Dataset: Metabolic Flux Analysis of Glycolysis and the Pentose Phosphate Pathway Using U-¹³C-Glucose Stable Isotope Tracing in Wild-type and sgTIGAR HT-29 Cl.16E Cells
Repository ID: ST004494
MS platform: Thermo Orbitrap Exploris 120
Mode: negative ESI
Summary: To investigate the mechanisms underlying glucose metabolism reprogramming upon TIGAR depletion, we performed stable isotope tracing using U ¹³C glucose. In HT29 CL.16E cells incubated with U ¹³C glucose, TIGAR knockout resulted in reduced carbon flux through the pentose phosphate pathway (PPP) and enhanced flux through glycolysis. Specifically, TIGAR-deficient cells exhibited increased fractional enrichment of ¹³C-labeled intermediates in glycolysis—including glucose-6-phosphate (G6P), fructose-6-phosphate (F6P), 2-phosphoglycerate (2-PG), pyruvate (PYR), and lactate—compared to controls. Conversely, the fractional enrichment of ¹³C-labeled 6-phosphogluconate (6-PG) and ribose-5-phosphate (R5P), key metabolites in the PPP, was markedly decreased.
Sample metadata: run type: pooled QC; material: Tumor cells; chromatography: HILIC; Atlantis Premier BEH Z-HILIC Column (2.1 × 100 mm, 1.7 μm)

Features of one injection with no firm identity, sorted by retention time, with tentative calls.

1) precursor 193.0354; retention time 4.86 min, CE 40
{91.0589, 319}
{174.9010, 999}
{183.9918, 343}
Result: The ion is C6H9O7-. A better scan would help confirm this. The spectrum may be mixed.

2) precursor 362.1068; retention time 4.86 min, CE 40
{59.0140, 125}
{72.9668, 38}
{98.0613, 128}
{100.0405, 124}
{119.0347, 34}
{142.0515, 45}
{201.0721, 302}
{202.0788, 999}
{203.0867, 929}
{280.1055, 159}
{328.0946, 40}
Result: By mass alone: 100.0405 C4H6NO2-, 98.0613 C5H8NO-, 59.0140 C2H3O2-.

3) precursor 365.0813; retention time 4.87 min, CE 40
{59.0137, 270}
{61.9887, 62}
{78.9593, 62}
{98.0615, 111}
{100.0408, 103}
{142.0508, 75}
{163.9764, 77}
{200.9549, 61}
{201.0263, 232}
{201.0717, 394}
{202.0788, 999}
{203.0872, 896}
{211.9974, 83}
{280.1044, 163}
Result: By mass alone: 142.0508 C6H8NO3-, 100.0408 C4H6NO2-, 98.0615 C5H8NO-, 59.0137 C2H3O2-. The spectrum may be mixed.

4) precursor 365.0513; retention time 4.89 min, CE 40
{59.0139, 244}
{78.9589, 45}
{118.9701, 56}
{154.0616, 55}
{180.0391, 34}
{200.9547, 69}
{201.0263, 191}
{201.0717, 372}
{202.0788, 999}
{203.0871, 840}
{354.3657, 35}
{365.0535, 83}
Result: By mass alone: 59.0139 C2H3O2-. Candidate ion formulas, none certain: C17H17O5S2-, score 0.13. The spectrum may be mixed.

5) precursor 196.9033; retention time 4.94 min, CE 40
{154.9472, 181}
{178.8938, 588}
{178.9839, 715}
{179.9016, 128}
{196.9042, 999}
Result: Reads as inorganic or metal-containing ion. Estimated probability 0.80. The spectrum may be mixed.

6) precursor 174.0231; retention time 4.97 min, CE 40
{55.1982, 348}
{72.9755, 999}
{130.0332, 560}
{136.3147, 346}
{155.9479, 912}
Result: Ion C6H8NO3S-, likely [M-H]- of C6H9NO3S; structure open. Much of the strong signal is not assigned to this ion.

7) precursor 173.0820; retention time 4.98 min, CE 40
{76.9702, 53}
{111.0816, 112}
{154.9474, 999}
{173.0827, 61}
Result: Ion C8H13O4-, likely [M-H]- of C8H14O4; structure open. Much of the strong signal is not assigned to this ion. The spectrum may be mixed.

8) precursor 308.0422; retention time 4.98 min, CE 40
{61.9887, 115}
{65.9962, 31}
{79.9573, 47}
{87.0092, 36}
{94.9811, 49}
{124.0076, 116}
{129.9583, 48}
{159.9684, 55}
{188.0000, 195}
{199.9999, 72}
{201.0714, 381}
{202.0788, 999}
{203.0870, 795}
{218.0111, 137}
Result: Tentative composition C8H15NNaO8S-. Another ion of the same compound would help confirm this. Much of the strong signal is not assigned to this ion.

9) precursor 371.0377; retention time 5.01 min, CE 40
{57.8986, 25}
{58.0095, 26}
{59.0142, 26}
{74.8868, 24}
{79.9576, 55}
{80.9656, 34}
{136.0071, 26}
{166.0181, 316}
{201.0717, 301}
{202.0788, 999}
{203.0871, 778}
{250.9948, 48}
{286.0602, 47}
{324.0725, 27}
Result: Candidate ion formulas, none certain: C16H14Cl2FN2O3-, score 0.31.

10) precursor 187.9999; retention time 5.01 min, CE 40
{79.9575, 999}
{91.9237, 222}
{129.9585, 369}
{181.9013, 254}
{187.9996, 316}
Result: Tentatively 2-(2-oxoethylamino)ethanesulfonic acid, O=CCNCCS(=O)(=O)O (C4H9NO4S, [M+Na-2H]-). Likely class: Organic sulfonic acids and derivatives. Another ion of the same compound would help confirm this. Estimated probability 0.55.
Peak assignments: 129.9585 CHNNaO3S- (loss of C3H6O) | 187.9996 C4H7NNaO4S- precursor

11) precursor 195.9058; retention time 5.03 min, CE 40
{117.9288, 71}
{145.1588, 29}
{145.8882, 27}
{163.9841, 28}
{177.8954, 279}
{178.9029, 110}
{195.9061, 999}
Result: Reads as inorganic or metal-containing ion. Estimated probability 0.80.

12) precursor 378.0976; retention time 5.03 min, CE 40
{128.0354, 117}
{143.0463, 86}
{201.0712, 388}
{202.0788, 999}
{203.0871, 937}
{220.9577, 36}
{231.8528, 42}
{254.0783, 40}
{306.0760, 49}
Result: By mass alone: 143.0463 C5H7N2O3-, 128.0354 C5H6NO3-. Candidate ion formulas, none certain: C16H17ClN5O4-, score 0.14.

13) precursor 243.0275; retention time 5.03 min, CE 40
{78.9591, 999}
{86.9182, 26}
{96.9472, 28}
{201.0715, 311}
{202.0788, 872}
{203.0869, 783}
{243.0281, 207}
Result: Ion C6H12O8P-, likely [M-H]- of C6H13O8P; structure open. Much of the strong signal is not assigned to this ion.

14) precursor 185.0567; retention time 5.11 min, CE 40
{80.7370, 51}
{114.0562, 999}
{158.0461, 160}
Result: Ion C7H9N2O4-, likely [M-H]- of C7H10N2O4; structure open. Likely class: Carboxylic acids and derivatives. Estimated probability 0.87.
Peak assignments: 114.0562 C5H8NO2- (loss of C2HNO2) | 158.0461 C6H8NO4- (loss of HCN)

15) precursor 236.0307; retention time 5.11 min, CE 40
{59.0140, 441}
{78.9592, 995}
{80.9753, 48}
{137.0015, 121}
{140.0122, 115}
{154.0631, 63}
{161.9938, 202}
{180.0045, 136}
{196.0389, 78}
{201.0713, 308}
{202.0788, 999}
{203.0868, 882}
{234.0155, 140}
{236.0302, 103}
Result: The ion is C5H12NNaO6P-. Another ion of the same compound would help confirm this.

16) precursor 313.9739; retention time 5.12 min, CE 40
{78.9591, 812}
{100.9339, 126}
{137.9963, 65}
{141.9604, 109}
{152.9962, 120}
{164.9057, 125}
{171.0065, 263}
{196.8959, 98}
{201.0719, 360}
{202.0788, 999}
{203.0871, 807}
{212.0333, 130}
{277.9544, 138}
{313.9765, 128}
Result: Reads as inorganic or metal-containing ion. Estimated probability 0.80.

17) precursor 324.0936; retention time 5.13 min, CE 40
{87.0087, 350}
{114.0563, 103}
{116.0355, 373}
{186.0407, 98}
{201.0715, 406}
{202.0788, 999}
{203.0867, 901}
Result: By mass alone: 116.0355 C4H6NO3-, 114.0563 C5H8NO2-, 87.0087 C3H3O3-.

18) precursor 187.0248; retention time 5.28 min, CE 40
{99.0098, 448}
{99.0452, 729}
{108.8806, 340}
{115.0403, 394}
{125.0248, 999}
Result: Ion C7H7O6-, likely [M-H]- of C7H8O6; structure open. Estimated probability 0.87.
Peak assignments: 99.0452 C5H7O2- (loss of C2O4) | 115.0403 C5H7O3- (loss of C2O3) | 125.0248 C6H5O3- (loss of CH2O3)
Possible structures (probability): but-2-ene-1,2,3-tricarboxylic acid, CC(C(=O)O)=C(CC(=O)O)C(=O)O as [M-H]-: 0.13 | Homocitric acid, O=C(O)CCC(O)(CC(=O)O)C(=O)O as [M-H-H2O]-: 0.06 | none of these: 0.81

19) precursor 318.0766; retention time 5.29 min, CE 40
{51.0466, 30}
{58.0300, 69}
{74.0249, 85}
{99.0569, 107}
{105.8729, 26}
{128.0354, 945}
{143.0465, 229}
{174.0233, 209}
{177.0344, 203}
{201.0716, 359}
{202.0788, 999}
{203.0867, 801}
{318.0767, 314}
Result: By mass alone: 143.0465 C5H7N2O3-, 128.0354 C5H6NO3-, 99.0569 C4H7N2O-, 74.0249 C2H4NO2-, 58.0300 C2H4NO-. Candidate ion formulas, none certain: C19H12NO4-, score 0.16.

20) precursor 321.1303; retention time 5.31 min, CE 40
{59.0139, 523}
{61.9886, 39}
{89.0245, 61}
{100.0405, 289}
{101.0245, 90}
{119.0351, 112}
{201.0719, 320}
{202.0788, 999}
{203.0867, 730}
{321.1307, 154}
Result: By mass alone: 119.0351 C4H7O4-, 101.0245 C4H5O3-, 100.0405 C4H6NO2-, 89.0245 C3H5O3-, 59.0139 C2H3O2-.

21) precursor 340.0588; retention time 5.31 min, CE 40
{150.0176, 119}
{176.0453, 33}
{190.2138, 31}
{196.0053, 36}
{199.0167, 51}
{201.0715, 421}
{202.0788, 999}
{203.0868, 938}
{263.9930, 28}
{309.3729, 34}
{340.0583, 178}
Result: Candidate ion formulas, none certain: C14H15NO7P-, score 0.26.

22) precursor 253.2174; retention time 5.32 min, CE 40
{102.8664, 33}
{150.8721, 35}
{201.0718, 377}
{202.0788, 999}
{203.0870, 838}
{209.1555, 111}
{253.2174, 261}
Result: Ion C16H29O2-, likely [M-H]- of C16H30O2; structure open. Much of the strong signal is not assigned to this ion. The spectrum may be mixed.

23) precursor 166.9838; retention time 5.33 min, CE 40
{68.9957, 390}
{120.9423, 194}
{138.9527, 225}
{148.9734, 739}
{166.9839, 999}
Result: Reads as inorganic or metal-containing ion. Estimated probability 0.65.

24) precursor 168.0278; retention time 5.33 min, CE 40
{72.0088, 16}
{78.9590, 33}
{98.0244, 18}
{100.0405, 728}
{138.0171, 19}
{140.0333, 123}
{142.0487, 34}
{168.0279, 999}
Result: Probably not a sample metabolite as such: salt cluster ion, C5H7NO4Na-. Estimated probability 0.97.

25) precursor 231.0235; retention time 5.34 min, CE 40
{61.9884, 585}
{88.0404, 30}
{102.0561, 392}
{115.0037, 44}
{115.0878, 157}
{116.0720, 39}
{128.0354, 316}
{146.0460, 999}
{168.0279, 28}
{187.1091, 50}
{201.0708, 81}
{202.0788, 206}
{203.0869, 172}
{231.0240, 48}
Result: No confident match or formula.

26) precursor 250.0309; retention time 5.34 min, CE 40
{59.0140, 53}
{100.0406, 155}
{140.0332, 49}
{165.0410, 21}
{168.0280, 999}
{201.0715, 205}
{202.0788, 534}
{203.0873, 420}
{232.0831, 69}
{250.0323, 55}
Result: Unassigned.

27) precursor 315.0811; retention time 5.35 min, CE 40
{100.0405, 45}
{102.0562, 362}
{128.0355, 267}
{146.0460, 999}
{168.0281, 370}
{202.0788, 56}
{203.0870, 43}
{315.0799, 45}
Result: By mass alone: 146.0460 C5H8NO4-, 128.0355 C5H6NO3-, 102.0562 C4H8NO2-.

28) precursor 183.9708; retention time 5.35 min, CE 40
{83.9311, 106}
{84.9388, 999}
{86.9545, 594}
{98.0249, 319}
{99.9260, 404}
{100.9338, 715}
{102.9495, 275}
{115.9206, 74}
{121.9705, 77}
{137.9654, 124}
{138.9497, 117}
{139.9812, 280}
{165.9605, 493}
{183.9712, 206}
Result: Reads as inorganic or metal-containing ion. Estimated probability 0.80.

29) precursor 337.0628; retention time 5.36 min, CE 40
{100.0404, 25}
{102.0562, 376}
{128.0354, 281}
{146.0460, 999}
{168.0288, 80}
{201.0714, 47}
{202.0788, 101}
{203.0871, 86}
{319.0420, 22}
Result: By mass alone: 128.0354 C5H6NO3-, 102.0562 C4H8NO2-. Candidate ion formulas, none certain: C11H18N2O6PS-, score 0.11; C9H13N4O10-, score 0.09.
